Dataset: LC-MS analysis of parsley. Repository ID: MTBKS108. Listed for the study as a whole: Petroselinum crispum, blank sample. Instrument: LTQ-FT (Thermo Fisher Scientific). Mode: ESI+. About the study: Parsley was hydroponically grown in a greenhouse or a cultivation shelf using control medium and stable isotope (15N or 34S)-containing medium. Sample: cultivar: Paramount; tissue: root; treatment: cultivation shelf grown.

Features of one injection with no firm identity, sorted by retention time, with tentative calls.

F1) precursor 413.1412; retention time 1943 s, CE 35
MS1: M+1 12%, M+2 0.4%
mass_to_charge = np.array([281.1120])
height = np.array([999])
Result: [M+H]+ of C15H20N6O8; a weak lead is N6-Threonylcarbamoyladenosine, CC(O)C(NC(=O)Nc1ncnc2c1ncn2C1OC(CO)C(O)C1O)C(=O)O or something close to it. This scan alone may not settle the call.
Possible structures for C15H20N6O8 [M+H]+ (probability): N6-Threonylcarbamoyladenosine, CC(O)C(NC(=O)Nc1ncnc2c1ncn2C1OC(CO)C(O)C1O)C(=O)O, p=0.32; none of these, p=0.68

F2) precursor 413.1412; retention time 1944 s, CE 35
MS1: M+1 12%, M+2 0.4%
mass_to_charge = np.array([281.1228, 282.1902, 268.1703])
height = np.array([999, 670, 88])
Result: Ion formula probably C15H21N6O8+. This scan alone may not settle the call.

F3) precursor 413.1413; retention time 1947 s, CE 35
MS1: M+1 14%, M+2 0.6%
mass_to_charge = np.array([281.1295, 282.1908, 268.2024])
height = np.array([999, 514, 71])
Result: Ion formula probably C15H21N6O8+. This scan alone may not settle the call. Some main peaks are unassigned, so the spectrum may be mixed.

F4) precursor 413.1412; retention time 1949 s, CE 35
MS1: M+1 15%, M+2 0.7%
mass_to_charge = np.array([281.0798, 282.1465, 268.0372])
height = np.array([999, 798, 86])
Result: Ion formula probably C15H21N6O8+. This scan alone may not settle the call.

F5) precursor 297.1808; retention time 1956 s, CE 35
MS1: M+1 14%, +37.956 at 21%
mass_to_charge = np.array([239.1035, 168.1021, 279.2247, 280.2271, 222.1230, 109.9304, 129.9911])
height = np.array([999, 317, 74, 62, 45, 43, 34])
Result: Candidate ion formulas, none certain: C15H25N2O4+ 0.55. Top candidate: [M+H]+ of C15H24N2O4. Assuming C15H25N2O4+: peaks explained: 239.1035 C11H15N2O4+, 168.1021 C9H14NO2+. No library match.

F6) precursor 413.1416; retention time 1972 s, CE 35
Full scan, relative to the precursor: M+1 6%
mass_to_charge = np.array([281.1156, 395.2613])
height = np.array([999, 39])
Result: Tentatively N6-Threonylcarbamoyladenosine, CC(O)C(NC(=O)Nc1ncnc2c1ncn2C1OC(CO)C(O)C1O)C(=O)O (C15H20N6O8, [M+H]+). This scan alone may not settle the call.
Peak assignments: 281.1156 C14H13N6O+
Possible structures for C15H20N6O8 [M+H]+ (probability): N6-Threonylcarbamoyladenosine, CC(O)C(NC(=O)Nc1ncnc2c1ncn2C1OC(CO)C(O)C1O)C(=O)O, p=0.61; none of these, p=0.39

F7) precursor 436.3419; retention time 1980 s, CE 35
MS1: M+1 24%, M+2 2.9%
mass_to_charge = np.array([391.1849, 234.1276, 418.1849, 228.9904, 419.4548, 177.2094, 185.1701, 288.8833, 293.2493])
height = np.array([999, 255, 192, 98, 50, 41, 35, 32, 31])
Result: Ion formula probably C26H46NO4+. Some main peaks are unassigned, so the spectrum may be mixed.

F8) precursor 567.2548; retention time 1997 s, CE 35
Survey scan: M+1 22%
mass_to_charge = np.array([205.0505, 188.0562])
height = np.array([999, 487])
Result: Candidate ion formulas, none certain: C27H39N2O11+ 0.34. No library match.

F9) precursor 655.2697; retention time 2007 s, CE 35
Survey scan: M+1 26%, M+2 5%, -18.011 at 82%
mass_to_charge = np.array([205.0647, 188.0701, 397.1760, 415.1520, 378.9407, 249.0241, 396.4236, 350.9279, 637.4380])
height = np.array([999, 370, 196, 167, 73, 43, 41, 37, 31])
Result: Candidate ion formulas, none certain: C22H47N4O16S+ 0.54. Assuming C22H47N4O16S+: peaks explained: 397.1760 C14H29N4O7S+, 188.0701 C11H10NO2+. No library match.

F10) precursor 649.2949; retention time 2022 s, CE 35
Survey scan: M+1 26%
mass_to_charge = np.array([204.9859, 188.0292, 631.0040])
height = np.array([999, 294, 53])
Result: Candidate ion formulas, none certain: C30H46N2NaO12+ 0.10. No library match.

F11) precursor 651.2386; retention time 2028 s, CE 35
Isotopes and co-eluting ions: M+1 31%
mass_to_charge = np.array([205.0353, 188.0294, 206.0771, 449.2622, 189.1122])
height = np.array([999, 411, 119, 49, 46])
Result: No confident formula. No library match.

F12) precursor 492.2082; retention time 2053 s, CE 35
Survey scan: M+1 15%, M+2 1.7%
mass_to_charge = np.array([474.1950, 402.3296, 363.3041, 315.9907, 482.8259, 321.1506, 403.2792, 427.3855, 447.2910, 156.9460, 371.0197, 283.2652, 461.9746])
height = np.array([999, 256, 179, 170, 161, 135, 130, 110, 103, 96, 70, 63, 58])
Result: Candidate ion formulas, none certain: C21H34NO12+ 0.52. Top candidate: [M+H]+ of C21H33NO12. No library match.

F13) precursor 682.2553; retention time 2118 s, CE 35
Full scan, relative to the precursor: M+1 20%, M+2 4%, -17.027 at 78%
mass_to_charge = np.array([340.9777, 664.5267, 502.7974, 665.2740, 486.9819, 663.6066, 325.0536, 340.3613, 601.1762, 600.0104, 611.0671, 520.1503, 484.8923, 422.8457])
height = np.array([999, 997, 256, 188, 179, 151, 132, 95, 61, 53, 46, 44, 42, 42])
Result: Ion formula probably C28H44NO18+. Another ion of the same compound would help confirm this. Some main peaks are unassigned, so the spectrum may be mixed.

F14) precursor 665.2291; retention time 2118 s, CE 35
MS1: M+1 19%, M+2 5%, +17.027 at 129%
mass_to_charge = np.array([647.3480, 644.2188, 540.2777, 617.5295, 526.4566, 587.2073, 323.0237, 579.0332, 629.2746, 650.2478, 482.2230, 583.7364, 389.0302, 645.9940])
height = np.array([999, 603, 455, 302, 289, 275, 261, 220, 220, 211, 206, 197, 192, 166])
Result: Ion formula probably C28H41O18+. This scan alone may not settle the call. Some main peaks are unassigned, so the spectrum may be mixed.

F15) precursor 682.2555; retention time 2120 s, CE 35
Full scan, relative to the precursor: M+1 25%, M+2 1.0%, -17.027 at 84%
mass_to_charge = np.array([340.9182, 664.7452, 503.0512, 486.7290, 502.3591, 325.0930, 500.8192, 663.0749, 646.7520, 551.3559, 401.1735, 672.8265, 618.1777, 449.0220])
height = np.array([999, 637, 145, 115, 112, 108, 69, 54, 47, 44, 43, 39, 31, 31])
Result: Ion formula probably C28H44NO18+. Another ion of the same compound would help confirm this. Some main peaks are unassigned, so the spectrum may be mixed.
